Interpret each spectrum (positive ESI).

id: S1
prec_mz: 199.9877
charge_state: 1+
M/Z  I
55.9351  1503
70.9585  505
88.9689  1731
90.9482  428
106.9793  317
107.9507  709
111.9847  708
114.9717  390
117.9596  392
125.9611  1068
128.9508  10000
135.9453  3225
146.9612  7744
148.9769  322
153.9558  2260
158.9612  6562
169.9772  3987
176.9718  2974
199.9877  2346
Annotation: Likely inorganic or metal-containing ion. Observed at 8.1 min.

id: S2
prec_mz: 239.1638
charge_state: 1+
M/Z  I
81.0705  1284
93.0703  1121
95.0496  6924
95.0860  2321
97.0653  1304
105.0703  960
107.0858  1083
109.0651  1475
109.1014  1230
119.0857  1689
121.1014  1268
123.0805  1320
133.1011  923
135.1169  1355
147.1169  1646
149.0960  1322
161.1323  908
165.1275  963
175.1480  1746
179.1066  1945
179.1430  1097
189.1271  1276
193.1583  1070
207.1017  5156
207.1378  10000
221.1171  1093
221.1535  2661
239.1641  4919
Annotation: Ion C14H23O3+, likely [M+H]+ of C14H22O3; structure open. Observed at 8.1 min.
Fragment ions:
  81.0705 C6H9+
  93.0703 C7H9+
  95.0496 C6H7O+
  95.0860 C7H11+
  97.0653 C6H9O+
  105.0703 C8H9+
  107.0858 C8H11+
  109.0651 C7H9O+
  109.1014 C8H13+
  119.0857 C9H11+
  121.1014 C9H13+
  123.0805 C8H11O+
  133.1011 C10H13+
  135.1169 C10H15+
  147.1169 C11H15+
  149.0960 C10H13O+
  161.1323 C12H17+
  165.1275 C11H17O+
  175.1480 C13H19+
  179.1066 C11H15O2+
  179.1430 C12H19O+
  189.1271 C13H17O+
  193.1583 C13H21O+
  207.1378 C13H19O2+
  221.1535 C14H21O2+
  239.1641 precursor

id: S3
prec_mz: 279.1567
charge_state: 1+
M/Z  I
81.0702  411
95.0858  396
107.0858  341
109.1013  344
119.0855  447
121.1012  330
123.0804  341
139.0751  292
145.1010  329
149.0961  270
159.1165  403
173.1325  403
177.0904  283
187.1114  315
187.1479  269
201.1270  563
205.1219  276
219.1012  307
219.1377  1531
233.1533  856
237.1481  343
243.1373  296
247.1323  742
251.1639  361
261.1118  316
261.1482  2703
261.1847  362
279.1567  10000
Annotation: Neutral losses: CH4O to 247.1323, 2 H2O to 243.1373. Small ions: 121.1012 C9H13+, 109.1013 C8H13+, 107.0858 C8H11+, 95.0858 C7H11+, 81.0702 C6H9+. No formula scored well. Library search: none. Observed at 8.2 min.

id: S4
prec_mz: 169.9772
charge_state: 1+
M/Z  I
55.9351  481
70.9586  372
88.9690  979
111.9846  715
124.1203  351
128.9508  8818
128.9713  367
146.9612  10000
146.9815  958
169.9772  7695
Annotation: Likely inorganic or metal-containing ion. Observed at 8.3 min.

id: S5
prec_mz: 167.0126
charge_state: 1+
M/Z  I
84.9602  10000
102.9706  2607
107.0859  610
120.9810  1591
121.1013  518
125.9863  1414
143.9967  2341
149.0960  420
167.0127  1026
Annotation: Likely inorganic or metal-containing ion. Observed at 8.1 min.

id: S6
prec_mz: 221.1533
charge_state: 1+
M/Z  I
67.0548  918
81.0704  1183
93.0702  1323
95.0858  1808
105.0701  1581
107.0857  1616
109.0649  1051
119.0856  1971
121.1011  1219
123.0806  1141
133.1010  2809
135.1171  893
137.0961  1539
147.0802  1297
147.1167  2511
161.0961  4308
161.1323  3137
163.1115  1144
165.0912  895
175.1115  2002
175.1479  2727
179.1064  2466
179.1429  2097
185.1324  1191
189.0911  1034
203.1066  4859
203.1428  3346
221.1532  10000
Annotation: The ion is C14H21O2+. Observed at 8.2 min.
Fragment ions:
  67.0548 C5H7+
  81.0704 C6H9+
  93.0702 C7H9+
  95.0858 C7H11+
  105.0701 C8H9+
  107.0857 C8H11+
  109.0649 C7H9O+
  119.0856 C9H11+
  121.1011 C9H13+
  123.0806 C8H11O+
  133.1010 C10H13+
  135.1171 C10H15+
  137.0961 C9H13O+
  147.0802 C10H11O+
  147.1167 C11H15+
  161.0961 C11H13O+
  161.1323 C12H17+
  163.1115 C11H15O+
  165.0912 C10H13O2+
  175.1115 C12H15O+
  175.1479 C13H19+
  179.1064 C11H15O2+
  179.1429 C12H19O+
  185.1324 C14H17+
  203.1428 C14H19O+
  221.1532 precursor

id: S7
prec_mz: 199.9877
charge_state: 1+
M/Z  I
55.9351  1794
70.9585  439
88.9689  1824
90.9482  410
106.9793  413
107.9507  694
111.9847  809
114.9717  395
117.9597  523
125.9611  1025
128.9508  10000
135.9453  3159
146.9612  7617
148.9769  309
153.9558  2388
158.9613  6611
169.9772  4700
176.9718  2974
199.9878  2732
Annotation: Likely inorganic or metal-containing ion. Observed at 8.3 min.

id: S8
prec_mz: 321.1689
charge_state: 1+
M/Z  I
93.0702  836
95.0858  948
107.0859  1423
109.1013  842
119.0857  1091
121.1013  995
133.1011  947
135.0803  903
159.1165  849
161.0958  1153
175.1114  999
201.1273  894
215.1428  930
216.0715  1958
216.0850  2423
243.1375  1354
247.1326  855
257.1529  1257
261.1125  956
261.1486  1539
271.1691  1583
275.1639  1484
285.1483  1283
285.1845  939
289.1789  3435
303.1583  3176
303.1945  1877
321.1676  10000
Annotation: Neutral losses: H2O to 303.1583, 2 H2O to 285.1483, CH2O2 to 275.1639, C2H4O2 to 261.1486. Small ions: 159.1165 C12H15+, 133.1011 C10H13+, 121.1013 C9H13+, 119.0857 C9H11+, 109.1013 C8H13+, 107.0859 C8H11+, 95.0858 C7H11+, 93.0702 C7H9+. No formula scored well. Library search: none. Observed at 8.1 min.

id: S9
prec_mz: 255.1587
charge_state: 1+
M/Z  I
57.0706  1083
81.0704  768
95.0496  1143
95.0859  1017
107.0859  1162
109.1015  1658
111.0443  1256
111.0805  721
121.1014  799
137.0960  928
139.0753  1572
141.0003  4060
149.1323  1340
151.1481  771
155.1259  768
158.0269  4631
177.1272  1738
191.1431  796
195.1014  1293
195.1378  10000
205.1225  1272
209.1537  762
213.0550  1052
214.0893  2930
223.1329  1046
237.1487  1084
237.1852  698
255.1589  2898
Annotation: Ion C14H23O4+, likely [M+H]+ of C14H22O4; structure open. Observed at 8.3 min.
Fragment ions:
  57.0706 C4H9+
  81.0704 C6H9+
  95.0496 C6H7O+
  95.0859 C7H11+
  107.0859 C8H11+
  109.1015 C8H13+
  111.0443 C6H7O2+
  111.0805 C7H11O+
  121.1014 C9H13+
  137.0960 C9H13O+
  139.0753 C8H11O2+
  149.1323 C11H17+
  151.1481 C11H19+
  177.1272 C12H17O+
  191.1431 C13H19O+
  195.1014 C11H15O3+
  195.1378 C12H19O2+
  205.1225 C13H17O2+
  209.1537 C13H21O2+
  223.1329 C13H19O3+
  237.1487 C14H21O3+
  255.1589 precursor

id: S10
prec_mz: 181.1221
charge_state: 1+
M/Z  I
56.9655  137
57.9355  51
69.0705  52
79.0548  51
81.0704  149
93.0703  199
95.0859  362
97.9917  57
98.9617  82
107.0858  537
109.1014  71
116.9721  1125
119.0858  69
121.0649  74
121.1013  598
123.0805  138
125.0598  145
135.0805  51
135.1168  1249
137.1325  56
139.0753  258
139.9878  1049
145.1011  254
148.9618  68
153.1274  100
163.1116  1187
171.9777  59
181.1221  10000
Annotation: Tentatively Dihydroactinidiolide, CC1(C)CCCC2(C)OC(=O)C=C12 (C11H16O2, [M+H]+). Observed at 8.1 min.
Fragment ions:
  69.0705 C5H9+
  79.0548 C6H7+
  81.0704 C6H9+
  93.0703 C7H9+
  95.0859 C7H11+
  107.0858 C8H11+
  109.1014 C8H13+
  119.0858 C9H11+
  121.0649 C8H9O+
  121.1013 C9H13+
  123.0805 C8H11O+
  125.0598 C7H9O2+
  135.0805 C9H11O+
  135.1168 C10H15+
  137.1325 C10H17+
  139.0753 C8H11O2+
  145.1011 C11H13+
  153.1274 C10H17O+
  163.1116 C11H15O+
  181.1221 precursor
Chance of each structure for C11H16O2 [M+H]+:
  55% Dihydroactinidiolide, CC1(C)CCCC2(C)OC(=O)C=C12
  45% not listed

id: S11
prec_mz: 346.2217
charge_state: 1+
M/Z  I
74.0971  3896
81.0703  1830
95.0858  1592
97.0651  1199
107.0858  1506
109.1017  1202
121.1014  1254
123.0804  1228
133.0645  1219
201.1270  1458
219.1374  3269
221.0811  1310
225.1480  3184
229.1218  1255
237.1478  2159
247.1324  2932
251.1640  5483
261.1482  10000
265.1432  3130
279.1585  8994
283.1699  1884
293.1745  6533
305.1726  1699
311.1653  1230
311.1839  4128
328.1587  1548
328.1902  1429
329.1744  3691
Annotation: Tentative composition C17H32NO6+. Observed at 8.2 min.
Fragment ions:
  74.0971 C4H12N+
  81.0703 C6H9+
  95.0858 C7H11+
  97.0651 C6H9O+
  107.0858 C8H11+
  109.1017 C8H13+
  121.1014 C9H13+
  123.0804 C8H11O+
  133.0645 C9H9O+
  201.1270 C14H17O+
  225.1480 C13H21O3+
  229.1218 C15H17O2+
  247.1324 C15H19O3+
  251.1640 C15H23O3+
  261.1482 C16H21O3+
  265.1432 C15H21O4+
  279.1585 C16H23O4+
  293.1745 C17H25O4+

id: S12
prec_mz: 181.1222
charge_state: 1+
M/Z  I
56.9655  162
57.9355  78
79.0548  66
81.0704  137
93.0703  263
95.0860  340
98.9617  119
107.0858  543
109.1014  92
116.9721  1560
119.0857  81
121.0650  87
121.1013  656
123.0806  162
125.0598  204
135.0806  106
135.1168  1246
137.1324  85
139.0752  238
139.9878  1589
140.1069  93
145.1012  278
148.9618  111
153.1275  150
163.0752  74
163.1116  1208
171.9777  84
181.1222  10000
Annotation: Tentatively Dihydroactinidiolide, CC1(C)CCCC2(C)OC(=O)C=C12 (C11H16O2, [M+H]+). Observed at 8.4 min.
Fragment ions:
  79.0548 C6H7+
  81.0704 C6H9+
  93.0703 C7H9+
  95.0860 C7H11+
  107.0858 C8H11+
  109.1014 C8H13+
  119.0857 C9H11+
  121.0650 C8H9O+
  121.1013 C9H13+
  123.0806 C8H11O+
  125.0598 C7H9O2+
  135.0806 C9H11O+
  135.1168 C10H15+
  137.1324 C10H17+
  139.0752 C8H11O2+
  145.1012 C11H13+
  153.1275 C10H17O+
  163.1116 C11H15O+
  181.1222 precursor
Chance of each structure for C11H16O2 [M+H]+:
  67% Dihydroactinidiolide, CC1(C)CCCC2(C)OC(=O)C=C12
  33% not listed

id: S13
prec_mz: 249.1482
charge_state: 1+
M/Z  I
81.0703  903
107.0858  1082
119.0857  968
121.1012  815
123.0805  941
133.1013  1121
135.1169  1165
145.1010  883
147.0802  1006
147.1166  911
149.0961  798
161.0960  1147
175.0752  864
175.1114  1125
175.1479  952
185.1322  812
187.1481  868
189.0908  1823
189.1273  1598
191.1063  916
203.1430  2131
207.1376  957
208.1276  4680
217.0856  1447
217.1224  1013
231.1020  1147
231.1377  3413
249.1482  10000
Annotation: Ion C15H21O3+, likely [M+H]+ of C15H20O3; structure open. Observed at 8.1 min.
Fragment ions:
  81.0703 C6H9+
  107.0858 C8H11+
  119.0857 C9H11+
  121.1012 C9H13+
  123.0805 C8H11O+
  133.1013 C10H13+
  135.1169 C10H15+
  145.1010 C11H13+
  147.0802 C10H11O+
  147.1166 C11H15+
  149.0961 C10H13O+
  161.0960 C11H13O+
  175.0752 C11H11O2+
  175.1114 C12H15O+
  175.1479 C13H19+
  185.1322 C14H17+
  187.1481 C14H19+
  189.0908 C12H13O2+
  189.1273 C13H17O+
  191.1063 C12H15O2+
  203.1430 C14H19O+
  207.1376 C13H19O2+
  217.1224 C14H17O2+
  231.1377 C15H19O2+
  249.1482 precursor

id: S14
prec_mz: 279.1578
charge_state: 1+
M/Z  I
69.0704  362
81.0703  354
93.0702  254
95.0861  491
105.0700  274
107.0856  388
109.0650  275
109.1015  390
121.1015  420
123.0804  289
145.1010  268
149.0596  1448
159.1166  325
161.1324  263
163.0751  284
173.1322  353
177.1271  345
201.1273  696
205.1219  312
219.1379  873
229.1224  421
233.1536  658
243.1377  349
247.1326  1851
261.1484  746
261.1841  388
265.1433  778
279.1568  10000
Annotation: Neutral losses: H2O to 261.1484, CH4O to 247.1326, CH2O2 to 233.1536, C2H4O2 to 219.1379. Formula candidates: C16H23O4+ (96% of fragment height). Assuming C16H23O4+: fragments: 265.1433 C15H21O4+, 261.1484 C16H21O3+, 247.1326 C15H19O3+, 243.1377 C16H19O2+, 233.1536 C15H21O2+, 229.1224 C15H17O2+, 219.1379 C14H19O2+, 205.1219 C13H17O2+, 201.1273 C14H17O+, 177.1271 C12H17O+, 173.1322 C13H17+, 163.0751 C10H11O2+, 161.1324 C12H17+, 159.1166 C12H15+, 149.0596 C9H9O2+, 145.1010 C11H13+, 123.0804 C8H11O+, 121.1015 C9H13+, 109.1015 C8H13+, 109.0650 C7H9O+, 107.0856 C8H11+, 105.0700 C8H9+, 95.0861 C7H11+, 93.0702 C7H9+, 81.0703 C6H9+, 69.0704 C5H9+. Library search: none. Observed at 8.3 min.

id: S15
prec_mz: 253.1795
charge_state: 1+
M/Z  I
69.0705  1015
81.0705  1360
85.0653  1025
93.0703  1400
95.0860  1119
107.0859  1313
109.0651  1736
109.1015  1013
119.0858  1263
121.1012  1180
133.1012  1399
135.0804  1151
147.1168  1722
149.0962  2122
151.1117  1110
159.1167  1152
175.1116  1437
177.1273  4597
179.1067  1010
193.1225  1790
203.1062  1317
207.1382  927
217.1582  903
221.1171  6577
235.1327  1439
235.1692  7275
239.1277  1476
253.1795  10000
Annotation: Ion C15H25O3+, likely [M+H]+ of C15H24O3; structure open. Observed at 8.1 min.
Fragment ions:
  69.0705 C5H9+
  81.0705 C6H9+
  85.0653 C5H9O+
  93.0703 C7H9+
  95.0860 C7H11+
  107.0859 C8H11+
  109.0651 C7H9O+
  109.1015 C8H13+
  119.0858 C9H11+
  121.1012 C9H13+
  133.1012 C10H13+
  135.0804 C9H11O+
  147.1168 C11H15+
  149.0962 C10H13O+
  151.1117 C10H15O+
  159.1167 C12H15+
  175.1116 C12H15O+
  177.1273 C12H17O+
  179.1067 C11H15O2+
  193.1225 C12H17O2+
  207.1382 C13H19O2+
  217.1582 C15H21O+
  235.1692 C15H23O2+
  253.1795 precursor

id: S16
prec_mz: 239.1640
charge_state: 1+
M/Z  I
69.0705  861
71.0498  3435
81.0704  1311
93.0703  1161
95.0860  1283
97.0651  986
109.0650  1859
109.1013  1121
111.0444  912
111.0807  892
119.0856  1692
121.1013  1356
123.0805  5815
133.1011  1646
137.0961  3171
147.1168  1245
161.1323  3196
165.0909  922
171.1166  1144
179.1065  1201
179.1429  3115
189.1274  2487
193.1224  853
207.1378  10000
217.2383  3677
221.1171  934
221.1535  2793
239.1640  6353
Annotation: Ion C14H23O3+, likely [M+H]+ of C14H22O3; structure open. Observed at 8.3 min.
Fragment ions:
  69.0705 C5H9+
  71.0498 C4H7O+
  81.0704 C6H9+
  93.0703 C7H9+
  95.0860 C7H11+
  97.0651 C6H9O+
  109.0650 C7H9O+
  109.1013 C8H13+
  111.0444 C6H7O2+
  111.0807 C7H11O+
  119.0856 C9H11+
  121.1013 C9H13+
  123.0805 C8H11O+
  133.1011 C10H13+
  137.0961 C9H13O+
  147.1168 C11H15+
  161.1323 C12H17+
  165.0909 C10H13O2+
  171.1166 C13H15+
  179.1065 C11H15O2+
  179.1429 C12H19O+
  189.1274 C13H17O+
  193.1224 C12H17O2+
  207.1378 C13H19O2+
  221.1535 C14H21O2+
  239.1640 precursor

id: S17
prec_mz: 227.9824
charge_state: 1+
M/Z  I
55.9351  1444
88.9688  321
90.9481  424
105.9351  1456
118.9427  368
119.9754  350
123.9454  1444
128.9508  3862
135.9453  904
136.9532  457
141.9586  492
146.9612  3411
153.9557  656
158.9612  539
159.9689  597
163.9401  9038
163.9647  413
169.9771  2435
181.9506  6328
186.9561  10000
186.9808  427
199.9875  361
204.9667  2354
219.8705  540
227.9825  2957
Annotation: Likely inorganic or metal-containing ion. Observed at 8.2 min.

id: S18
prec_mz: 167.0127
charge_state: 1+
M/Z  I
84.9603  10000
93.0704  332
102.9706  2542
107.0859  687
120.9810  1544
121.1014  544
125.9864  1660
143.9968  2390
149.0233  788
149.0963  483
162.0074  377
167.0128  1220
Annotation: Likely inorganic or metal-containing ion. Observed at 8.4 min.

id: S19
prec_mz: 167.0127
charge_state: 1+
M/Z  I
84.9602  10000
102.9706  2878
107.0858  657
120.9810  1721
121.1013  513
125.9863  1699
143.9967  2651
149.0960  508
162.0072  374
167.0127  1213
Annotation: Likely inorganic or metal-containing ion. A better scan would help confirm this. Observed at 8.2 min.

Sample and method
Source given for the study: environmental samples
Extract: PPL solid-phase extraction
Material: algae extract 45% in marine DOM
Method: laboratory 8
Study: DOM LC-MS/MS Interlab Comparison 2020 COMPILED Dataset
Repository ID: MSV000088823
